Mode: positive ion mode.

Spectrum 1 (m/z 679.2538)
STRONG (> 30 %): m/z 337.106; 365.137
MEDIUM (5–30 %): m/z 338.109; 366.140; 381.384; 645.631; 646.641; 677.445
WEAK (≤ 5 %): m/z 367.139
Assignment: Formula candidates: C40H39O10+ 0.31. RT = 547 s

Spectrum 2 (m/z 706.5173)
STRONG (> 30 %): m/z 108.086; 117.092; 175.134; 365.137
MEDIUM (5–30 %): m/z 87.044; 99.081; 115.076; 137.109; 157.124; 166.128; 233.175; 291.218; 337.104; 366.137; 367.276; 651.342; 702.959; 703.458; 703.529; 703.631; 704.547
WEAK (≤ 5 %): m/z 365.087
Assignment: Tentative composition C41H73NO6P+. Another ion of the same compound would help confirm this. RT = 550 s

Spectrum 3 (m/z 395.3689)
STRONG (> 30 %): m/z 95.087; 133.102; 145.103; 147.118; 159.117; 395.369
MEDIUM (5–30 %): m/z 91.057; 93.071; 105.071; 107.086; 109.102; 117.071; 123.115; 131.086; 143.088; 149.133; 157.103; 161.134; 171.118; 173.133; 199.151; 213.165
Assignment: C29H47+; most likely C29H50O2 as [M+H-2H2O]+. No structure assigned. Likely class: Steroids and steroid derivatives. RT = 554 s.
Peaks:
93.071 C7H9+
95.087 C7H11+
105.071 C8H9+
107.086 C8H11+
109.102 C8H13+
117.071 C9H9+
123.115 C9H15+
131.086 C10H11+
133.102 C10H13+
145.103 C11H13+
147.118 C11H15+
149.133 C11H17+
157.103 C12H13+
159.117 C12H15+
161.134 C12H17+
171.118 C13H15+
173.133 C13H17+
199.151 C15H19+ (C14H28 lost)
213.165 C16H21+ (C13H26 lost)
395.369 C29H47+ precursor

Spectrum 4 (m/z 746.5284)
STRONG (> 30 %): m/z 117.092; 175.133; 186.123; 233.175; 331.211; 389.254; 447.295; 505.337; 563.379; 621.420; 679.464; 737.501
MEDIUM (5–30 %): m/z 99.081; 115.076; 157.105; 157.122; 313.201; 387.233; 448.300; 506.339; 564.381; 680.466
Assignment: Unassigned. RT = 563 s

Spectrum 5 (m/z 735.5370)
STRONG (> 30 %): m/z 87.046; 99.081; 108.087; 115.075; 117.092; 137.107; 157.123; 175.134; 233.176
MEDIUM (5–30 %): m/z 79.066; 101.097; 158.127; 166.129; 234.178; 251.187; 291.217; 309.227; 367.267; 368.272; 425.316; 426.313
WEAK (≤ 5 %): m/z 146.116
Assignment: Tentative composition C42H76N2O6P+. A better scan would help confirm this. RT = 565 s.
Peaks:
99.081 C6H11O+
101.097 C6H13O+
115.075 C6H11O2+
117.092 C6H13O2+
137.107 C8H13N2+
146.116 C7H16NO2+
157.123 C9H17O2+
175.134 C9H19O3+
367.267 C25H35O2+
426.313 C24H45NO3P+

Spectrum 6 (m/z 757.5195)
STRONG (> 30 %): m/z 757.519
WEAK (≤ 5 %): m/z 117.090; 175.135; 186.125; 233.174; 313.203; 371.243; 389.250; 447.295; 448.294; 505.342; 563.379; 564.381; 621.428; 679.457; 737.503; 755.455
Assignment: Tentative composition C42H75N2NaO6P+. Another ion of the same compound would help confirm this. RT = 566 s.
Peaks:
117.090 C6H13O2+
186.125 C11H17NNa+
757.519 C42H75N2NaO6P+ precursor

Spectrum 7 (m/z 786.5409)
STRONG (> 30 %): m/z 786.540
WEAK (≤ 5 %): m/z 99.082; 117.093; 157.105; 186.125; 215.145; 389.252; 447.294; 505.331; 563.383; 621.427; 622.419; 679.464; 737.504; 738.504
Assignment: Probably PC O-36:6, C44H78NO7P, as [M+Na]+. Another ion of the same compound would help confirm this. RT = 574 s.
Peaks:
99.082 C6H11O+
117.093 C6H13O2+
186.125 C11H17NNa+
215.145 C15H19O+
786.540 C44H78NNaO7P+ precursor

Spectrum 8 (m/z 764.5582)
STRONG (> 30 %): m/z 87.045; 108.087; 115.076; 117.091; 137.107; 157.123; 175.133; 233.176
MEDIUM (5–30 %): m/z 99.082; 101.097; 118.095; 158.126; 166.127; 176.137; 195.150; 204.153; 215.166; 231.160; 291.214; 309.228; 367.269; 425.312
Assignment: Tentatively the lipid PC O-36:6 (C44H78NO7P, [M+H]+). A better scan would help confirm this. RT = 576 s.
Peaks:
87.045 C4H7O2+
99.082 C6H11O+
101.097 C6H13O+
115.076 C6H11O2+
117.091 C6H13O2+
157.123 C9H17O2+
175.133 C9H19O3+
215.166 C12H23O3+
231.160 C12H23O4+
233.176 C12H25O4+

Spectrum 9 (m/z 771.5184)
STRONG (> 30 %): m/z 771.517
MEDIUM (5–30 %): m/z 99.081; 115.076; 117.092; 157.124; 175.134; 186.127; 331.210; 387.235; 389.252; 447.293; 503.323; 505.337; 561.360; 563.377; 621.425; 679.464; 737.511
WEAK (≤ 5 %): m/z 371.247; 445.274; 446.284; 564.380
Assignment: Small ions: 157.124 C9H17O2+. RT = 581 s

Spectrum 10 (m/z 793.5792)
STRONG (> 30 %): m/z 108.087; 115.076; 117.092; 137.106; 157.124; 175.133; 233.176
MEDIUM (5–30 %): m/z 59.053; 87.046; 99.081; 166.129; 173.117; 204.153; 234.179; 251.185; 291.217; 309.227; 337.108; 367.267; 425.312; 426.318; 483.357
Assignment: Tentative composition C46H82O8P+. Another ion of the same compound would help confirm this. RT = 588 s.
Peaks:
87.046 C4H7O2+
99.081 C6H11O+
115.076 C6H11O2+
117.092 C6H13O2+
157.124 C9H17O2+
173.117 C9H17O3+
175.133 C9H19O3+
233.176 C12H25O4+
251.185 C12H27O5+
291.217 C15H31O5+
483.357 C28H52O4P+

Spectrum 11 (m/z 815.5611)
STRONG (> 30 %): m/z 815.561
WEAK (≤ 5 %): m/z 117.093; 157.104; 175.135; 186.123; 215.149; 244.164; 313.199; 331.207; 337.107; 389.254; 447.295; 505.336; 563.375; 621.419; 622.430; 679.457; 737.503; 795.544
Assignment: Tentative composition C46H81NaO8P+. Another ion of the same compound would help confirm this. RT = 588 s

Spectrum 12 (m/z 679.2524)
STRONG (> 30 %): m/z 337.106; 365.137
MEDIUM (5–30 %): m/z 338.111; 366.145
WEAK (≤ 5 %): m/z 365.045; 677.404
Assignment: Formula candidates: C40H39O10+ 0.12. RT = 594 s

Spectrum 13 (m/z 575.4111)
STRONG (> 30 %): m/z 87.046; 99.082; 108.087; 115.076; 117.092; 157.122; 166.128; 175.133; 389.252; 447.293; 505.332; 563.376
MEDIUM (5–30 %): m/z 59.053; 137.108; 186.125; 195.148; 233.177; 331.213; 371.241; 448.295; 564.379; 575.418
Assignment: Small ions: 137.108 C8H13N2+, 87.046 C4H7O2+. RT = 613 s

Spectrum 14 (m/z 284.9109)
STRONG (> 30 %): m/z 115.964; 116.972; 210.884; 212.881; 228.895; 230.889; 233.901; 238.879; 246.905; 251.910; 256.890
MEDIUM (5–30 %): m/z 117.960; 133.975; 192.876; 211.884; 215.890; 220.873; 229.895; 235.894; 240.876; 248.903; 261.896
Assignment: Reads as inorganic or metal-containing ion. RT = 631 s

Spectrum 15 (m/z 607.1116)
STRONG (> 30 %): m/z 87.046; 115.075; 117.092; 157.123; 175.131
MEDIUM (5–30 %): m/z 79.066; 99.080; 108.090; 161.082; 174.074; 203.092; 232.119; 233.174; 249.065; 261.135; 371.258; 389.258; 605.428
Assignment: Small ions: 87.046 C4H7O2+. RT = 633 s

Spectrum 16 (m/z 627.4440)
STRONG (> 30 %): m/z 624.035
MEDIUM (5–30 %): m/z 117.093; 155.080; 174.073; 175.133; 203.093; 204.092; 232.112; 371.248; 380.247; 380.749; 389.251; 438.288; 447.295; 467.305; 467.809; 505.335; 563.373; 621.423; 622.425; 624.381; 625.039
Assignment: Small ions: 117.093 C6H13O2+. RT = 638 s

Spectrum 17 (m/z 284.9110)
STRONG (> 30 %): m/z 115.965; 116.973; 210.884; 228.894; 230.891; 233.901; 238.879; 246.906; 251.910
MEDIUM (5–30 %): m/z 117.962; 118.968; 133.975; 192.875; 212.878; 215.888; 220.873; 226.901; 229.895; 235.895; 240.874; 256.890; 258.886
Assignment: Reads as inorganic or metal-containing ion. RT = 663 s

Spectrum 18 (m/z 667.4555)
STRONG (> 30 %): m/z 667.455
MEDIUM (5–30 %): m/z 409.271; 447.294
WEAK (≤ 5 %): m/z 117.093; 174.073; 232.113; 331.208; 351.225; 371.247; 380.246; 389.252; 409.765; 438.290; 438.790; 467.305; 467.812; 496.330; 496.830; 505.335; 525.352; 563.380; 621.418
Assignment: Precursor loses C2H6O to 621.418. Small ions: 117.093 C6H13O2+. RT = 666 s

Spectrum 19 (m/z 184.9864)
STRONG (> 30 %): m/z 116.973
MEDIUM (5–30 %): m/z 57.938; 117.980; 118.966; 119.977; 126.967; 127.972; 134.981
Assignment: Reads as inorganic or metal-containing ion. RT = 673 s

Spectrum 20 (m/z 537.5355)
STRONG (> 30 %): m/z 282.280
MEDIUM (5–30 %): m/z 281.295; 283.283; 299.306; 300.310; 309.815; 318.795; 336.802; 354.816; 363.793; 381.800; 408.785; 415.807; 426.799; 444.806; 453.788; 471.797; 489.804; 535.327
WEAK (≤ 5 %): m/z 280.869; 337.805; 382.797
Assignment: [M+H]+ of C34H68N2O2; a weak lead is N-[2-(hexadecanoylamino)ethyl]hexadecanamide, CCCCCCCCCCCCCCCC(=O)NCCNC(=O)CCCCCCCCCCCCCCC or something close to it. Likely class: Fatty Acyls. RT = 677 s.
Peaks:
281.295 C18H37N2+
282.280 C18H36NO+
299.306 C18H39N2O+
Chance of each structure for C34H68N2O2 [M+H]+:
N-[2-(hexadecanoylamino)ethyl]hexadecanamide, CCCCCCCCCCCCCCCC(=O)NCCNC(=O)CCCCCCCCCCCCCCC, p=65%
other, p=35%

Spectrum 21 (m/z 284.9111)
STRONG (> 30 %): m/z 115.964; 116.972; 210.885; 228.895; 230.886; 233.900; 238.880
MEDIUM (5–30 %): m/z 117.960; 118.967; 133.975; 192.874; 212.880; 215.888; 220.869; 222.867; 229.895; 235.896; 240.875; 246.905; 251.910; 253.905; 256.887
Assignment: Reads as inorganic or metal-containing ion. RT = 694 s

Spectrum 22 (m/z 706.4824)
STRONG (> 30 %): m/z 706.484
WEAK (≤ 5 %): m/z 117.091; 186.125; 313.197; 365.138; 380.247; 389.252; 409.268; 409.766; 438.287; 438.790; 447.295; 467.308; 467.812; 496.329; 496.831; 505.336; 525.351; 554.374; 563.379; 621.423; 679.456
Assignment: Formula candidates: C40H69NO7P+ 0.19. RT = 711 s

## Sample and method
Sample origin: Homo sapiens
Instrument: maXis
Preparation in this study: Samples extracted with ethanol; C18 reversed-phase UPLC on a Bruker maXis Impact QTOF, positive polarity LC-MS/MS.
Method: C18 RP-UPLC maXis Impact positive mode
Clinical group: healthy late preterm infant
Material: skin swab
